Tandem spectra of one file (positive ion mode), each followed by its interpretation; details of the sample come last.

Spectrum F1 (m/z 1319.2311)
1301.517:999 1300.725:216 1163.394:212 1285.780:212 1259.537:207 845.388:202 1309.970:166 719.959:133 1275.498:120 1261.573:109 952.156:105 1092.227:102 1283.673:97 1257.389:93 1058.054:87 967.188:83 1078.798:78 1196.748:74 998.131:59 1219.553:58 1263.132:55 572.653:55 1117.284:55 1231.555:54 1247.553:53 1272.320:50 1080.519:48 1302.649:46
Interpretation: Ion formula probably C90H160NO4+. This ion alone may not settle the call. Some main peaks are unassigned, so the spectrum may be mixed. Retention 73.2 min.

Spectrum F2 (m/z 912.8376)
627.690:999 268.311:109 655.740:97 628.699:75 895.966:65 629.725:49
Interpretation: Ion formula probably C59H110NO5+. This scan alone may not settle the call. Retention 72.8 min.

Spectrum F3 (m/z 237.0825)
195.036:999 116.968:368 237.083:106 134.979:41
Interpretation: Likely calcium adduct ion: CaC8H21O3S+. Confidence 0.93. Retention 73.1 min.

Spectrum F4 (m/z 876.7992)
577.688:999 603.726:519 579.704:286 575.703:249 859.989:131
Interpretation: Composition C55H106NO6+; not identified further. This scan alone may not settle the call. Retention 72.6 min.

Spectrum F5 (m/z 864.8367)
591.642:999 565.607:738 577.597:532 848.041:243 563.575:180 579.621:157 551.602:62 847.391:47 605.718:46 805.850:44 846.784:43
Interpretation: Ion formula probably C55H110NO5+. Retention 73.0 min.

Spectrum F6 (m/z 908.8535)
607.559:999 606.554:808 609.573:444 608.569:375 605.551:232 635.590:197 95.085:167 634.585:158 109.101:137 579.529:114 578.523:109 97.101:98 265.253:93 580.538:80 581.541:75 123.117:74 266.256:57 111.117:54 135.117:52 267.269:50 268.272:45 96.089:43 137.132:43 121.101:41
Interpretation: Ion formula probably C57H112NO6+. What was isolated is the M+2 isotope of that ion. Retention 72.6 min.

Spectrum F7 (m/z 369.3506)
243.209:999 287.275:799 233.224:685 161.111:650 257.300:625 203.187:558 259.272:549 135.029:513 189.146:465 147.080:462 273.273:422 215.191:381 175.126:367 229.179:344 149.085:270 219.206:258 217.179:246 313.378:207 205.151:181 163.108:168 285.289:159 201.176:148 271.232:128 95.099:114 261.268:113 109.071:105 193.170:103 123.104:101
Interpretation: Composition C27H45+; not identified further. This scan alone may not settle the call. Some main peaks are unassigned, so the spectrum may be mixed. Retention 72.8 min.

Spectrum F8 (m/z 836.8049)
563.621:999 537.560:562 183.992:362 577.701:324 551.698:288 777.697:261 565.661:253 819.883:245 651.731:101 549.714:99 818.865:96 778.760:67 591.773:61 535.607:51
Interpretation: Ion formula probably C53H106NO5+. Retention 72.4 min.

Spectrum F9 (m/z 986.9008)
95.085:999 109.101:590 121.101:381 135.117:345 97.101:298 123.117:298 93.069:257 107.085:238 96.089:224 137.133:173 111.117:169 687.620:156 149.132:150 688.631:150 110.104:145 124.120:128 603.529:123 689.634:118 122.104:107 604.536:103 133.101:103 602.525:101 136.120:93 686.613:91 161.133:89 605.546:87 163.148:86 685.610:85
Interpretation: Ion formula probably C63H118NO6+. Retention 72.7 min.

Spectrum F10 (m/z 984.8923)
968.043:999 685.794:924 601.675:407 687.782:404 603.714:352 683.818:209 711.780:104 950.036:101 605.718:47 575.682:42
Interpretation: Ion formula probably C63H118NO6+. Retention 72.6 min.

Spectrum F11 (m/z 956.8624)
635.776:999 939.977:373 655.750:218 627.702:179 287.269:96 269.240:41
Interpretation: Ion formula probably C61H114NO6+. Retention 72.6 min.

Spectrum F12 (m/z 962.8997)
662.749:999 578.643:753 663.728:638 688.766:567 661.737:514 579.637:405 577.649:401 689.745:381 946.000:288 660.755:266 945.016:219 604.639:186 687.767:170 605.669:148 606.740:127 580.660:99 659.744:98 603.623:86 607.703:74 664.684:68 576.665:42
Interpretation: Ion formula probably C61H118NO6+. What was isolated is the M+2 isotope of that ion. Retention 73.2 min.

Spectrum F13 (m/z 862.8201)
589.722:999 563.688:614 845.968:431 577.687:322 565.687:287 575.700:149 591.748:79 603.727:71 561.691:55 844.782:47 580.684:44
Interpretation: Ion formula probably C55H108NO5+. This scan alone may not settle the call. Retention 72.4 min.

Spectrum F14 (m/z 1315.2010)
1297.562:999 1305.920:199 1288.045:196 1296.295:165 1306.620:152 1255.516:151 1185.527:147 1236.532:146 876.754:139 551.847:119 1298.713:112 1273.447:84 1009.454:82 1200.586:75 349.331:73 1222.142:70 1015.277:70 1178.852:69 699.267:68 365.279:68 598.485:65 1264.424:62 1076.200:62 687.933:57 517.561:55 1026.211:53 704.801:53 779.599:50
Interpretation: Ion formula probably C90H156NO4+. This ion alone may not settle the call. Retention 72.5 min.

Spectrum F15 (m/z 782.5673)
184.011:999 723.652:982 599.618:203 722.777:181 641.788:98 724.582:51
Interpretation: Ion formula probably C44H81NO8P+. Some main peaks are unassigned, so the spectrum may be mixed. Retention 72.9 min.

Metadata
Organism: Papio anubis
Acquired on: LTQ Orbitrap Velos (Thermo Scientific)
Preparation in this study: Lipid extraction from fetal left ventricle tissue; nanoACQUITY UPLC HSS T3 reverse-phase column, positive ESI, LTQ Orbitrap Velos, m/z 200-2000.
Sample: material: fetal cardiac tissue
Dataset: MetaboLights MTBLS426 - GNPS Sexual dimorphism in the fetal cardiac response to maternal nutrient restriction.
